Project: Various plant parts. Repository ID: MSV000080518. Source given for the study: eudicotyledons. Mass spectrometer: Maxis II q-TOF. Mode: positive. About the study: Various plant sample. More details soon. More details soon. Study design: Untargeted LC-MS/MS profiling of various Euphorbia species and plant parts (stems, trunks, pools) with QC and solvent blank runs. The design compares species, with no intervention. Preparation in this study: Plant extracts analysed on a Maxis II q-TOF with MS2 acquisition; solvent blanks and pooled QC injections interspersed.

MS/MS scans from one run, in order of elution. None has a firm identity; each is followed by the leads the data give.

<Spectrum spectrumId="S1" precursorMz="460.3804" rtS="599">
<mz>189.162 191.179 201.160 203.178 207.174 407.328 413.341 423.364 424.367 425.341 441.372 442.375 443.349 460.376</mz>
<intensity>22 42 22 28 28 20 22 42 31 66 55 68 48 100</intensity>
<annotation>"C14H21+" "C14H23+" "" "C15H23+" "C14H23O+" "C29H43O+ loss of 2 H2O + NH3" "C28H45O2+ loss of CH5NO" "" "" "C29H45O2+ loss of H2O + NH3" "" "" "C29H47O3+ loss of NH3" "precursor"</annotation>
</Spectrum>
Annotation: Ion C29H50NO3+, likely [M+NH4]+ of C29H46O3; structure open. A better scan would help confirm this.

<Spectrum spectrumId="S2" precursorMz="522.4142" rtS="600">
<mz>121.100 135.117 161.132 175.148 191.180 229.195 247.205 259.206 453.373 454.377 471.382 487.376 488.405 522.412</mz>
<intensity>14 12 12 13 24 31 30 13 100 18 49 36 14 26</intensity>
<annotation>"" "" "" "" "C14H23+" "C17H25+" "C17H27O+" "C18H27O+" "" "" "" "C31H51O4+ loss of H2O + NH3" "" "precursor"</annotation>
</Spectrum>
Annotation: Ion C31H56NO5+, likely [M+NH4]+ of C31H52O5; structure open.

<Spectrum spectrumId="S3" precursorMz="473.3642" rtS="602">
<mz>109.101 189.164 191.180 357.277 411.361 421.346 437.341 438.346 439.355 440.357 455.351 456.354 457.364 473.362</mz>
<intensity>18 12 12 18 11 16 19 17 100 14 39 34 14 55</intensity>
<annotation>"C8H13+" "C14H21+" "C14H23+" "C24H37O2+" "C29H47O+ loss of CH2O3" "" "C30H45O2+ loss of 2 H2O" "" "" "" "C30H47O3+ loss of H2O" "" "" "precursor"</annotation>
</Spectrum>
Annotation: Best ion formula, uncertain: C30H49O4+. A better scan would help confirm this.

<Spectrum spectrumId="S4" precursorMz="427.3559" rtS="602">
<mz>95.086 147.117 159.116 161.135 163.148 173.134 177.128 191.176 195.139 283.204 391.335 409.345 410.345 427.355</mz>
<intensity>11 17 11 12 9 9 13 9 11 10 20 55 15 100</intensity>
<annotation>"C7H11+" "" "" "" "" "" "C12H17O+" "" "C12H19O2+" "C20H27O+" "C29H43+ loss of 2 H2O" "C29H45O+ loss of H2O" "" "precursor"</annotation>
</Spectrum>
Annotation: Ion C29H47O2+, likely [M+H]+ of C29H46O2; structure open.

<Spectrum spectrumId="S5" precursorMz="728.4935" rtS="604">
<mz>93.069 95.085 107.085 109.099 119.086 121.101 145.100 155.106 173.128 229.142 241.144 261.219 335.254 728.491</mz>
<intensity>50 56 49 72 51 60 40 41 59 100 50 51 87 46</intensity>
<annotation>"C7H9+" "C7H11+" "C8H11+" "C8H13+" "C9H11+" "" "C11H13+" "C9H15O2+" "" "C12H21O4+" "C13H21O4+" "C18H29O+" "C21H35O3+" "precursor"</annotation>
</Spectrum>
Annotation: Best ion formula, uncertain: C39H70NO11+. A better scan would help confirm this.

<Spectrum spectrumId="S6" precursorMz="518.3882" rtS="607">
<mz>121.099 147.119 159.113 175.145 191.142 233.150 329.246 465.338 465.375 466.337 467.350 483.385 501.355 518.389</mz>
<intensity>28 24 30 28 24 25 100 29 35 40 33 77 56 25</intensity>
<annotation>"" "" "" "" "C13H19O+" "C15H21O2+" "C22H33O2+" "C31H45O3+ loss of 2 H2O + NH3" "" "" "" "" "C31H49O5+ loss of NH3" "precursor"</annotation>
</Spectrum>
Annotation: Best ion formula, uncertain: C31H52NO5+. A better scan would help confirm this.

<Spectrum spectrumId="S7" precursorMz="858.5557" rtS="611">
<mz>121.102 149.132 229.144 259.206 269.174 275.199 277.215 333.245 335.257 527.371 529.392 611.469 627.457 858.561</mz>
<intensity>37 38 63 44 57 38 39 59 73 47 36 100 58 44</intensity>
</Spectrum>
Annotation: Formula: undetermined. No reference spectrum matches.

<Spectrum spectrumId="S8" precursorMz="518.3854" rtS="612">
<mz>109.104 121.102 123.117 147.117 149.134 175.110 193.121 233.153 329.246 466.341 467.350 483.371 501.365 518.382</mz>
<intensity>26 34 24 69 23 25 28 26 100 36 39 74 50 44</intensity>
<annotation>"" "" "" "" "" "C12H15O+" "C12H17O2+" "C15H21O2+" "C22H33O2+" "" "" "" "" "precursor"</annotation>
</Spectrum>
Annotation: The ion is C31H52NO5+. A better scan would help confirm this.

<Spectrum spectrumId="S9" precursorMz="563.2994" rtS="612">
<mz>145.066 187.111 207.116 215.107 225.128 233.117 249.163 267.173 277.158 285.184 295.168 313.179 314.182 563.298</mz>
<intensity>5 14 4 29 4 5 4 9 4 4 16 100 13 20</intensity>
<annotation>"C10H9O+" "C13H15O+" "C16H15+" "C14H15O2+" "C16H17O+" "C14H17O3+" "" "C19H23O+" "C20H21O+" "C19H25O2+" "C20H23O2+" "C20H25O3+" "" "precursor"</annotation>
</Spectrum>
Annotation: Best ion formula, uncertain: C34H43O7+.

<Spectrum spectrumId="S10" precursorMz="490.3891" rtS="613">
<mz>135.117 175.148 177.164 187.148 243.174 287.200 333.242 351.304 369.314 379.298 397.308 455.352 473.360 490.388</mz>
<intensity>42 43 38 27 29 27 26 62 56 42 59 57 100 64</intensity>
<annotation>"" "" "C13H21+" "C14H19+" "C17H23O+" "C19H27O2+" "C21H33O3+" "" "C26H41O+" "C27H39O+" "C27H41O2+ loss of C3H11NO2" "C30H47O3+ loss of H2O + NH3" "C30H49O4+ loss of NH3" "precursor"</annotation>
</Spectrum>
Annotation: Ion C30H52NO4+, likely [M+NH4]+ of C30H48O4; structure open.

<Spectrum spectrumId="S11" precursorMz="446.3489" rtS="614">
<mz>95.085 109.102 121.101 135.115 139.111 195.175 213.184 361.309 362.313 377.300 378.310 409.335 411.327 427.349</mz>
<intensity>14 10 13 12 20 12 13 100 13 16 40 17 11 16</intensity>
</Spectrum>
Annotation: Best ion formula, uncertain: C24H48NO6+. A better scan would help confirm this.

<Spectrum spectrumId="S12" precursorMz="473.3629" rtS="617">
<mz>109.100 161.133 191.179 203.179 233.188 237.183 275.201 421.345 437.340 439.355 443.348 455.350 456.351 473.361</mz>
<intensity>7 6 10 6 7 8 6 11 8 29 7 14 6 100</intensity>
<annotation>"C8H13+" "" "C14H23+" "C15H23+" "C16H25O+" "C15H25O2+" "C18H27O2+" "" "C30H45O2+ loss of 2 H2O" "" "C29H47O3+ loss of CH2O" "C30H47O3+ loss of H2O" "" "precursor"</annotation>
</Spectrum>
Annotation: The ion is C30H49O4+.

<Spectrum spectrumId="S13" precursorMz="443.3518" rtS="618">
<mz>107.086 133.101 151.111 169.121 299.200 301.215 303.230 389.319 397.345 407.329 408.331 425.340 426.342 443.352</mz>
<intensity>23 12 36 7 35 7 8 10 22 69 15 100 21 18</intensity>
<annotation>"C8H11+" "" "C10H15O+" "C10H17O2+" "C20H27O2+" "C20H29O2+" "C20H31O2+" "C29H41+ loss of 3 H2O" "C28H45O+ loss of CH2O2" "C29H43O+ loss of 2 H2O" "" "C29H45O2+ loss of H2O" "" "precursor"</annotation>
</Spectrum>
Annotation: Ion C29H47O3+, likely [M+H]+ of C29H46O3; structure open.

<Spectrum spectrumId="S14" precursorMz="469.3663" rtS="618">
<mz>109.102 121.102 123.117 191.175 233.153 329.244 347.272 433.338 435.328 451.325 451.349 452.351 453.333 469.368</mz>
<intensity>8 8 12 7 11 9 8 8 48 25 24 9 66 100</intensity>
<annotation>"C8H13+" "" "" "" "C15H21O2+" "C22H33O2+" "" "" "C30H43O2+ loss of CH6O" "" "" "" "C30H45O3+ loss of CH4" "precursor"</annotation>
</Spectrum>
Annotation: Best ion formula, uncertain: C31H49O3+.

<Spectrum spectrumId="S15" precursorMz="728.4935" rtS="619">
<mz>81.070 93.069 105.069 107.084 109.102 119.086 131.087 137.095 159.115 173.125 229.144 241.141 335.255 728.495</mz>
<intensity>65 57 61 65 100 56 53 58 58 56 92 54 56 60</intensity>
<annotation>"C6H9+" "C7H9+" "C8H9+" "C8H11+" "C8H13+" "C9H11+" "C10H11+" "C9H13O+" "" "" "C12H21O4+" "C13H21O4+" "C21H35O3+" "precursor"</annotation>
</Spectrum>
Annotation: Best ion formula, uncertain: C39H70NO11+. A better scan would help confirm this.
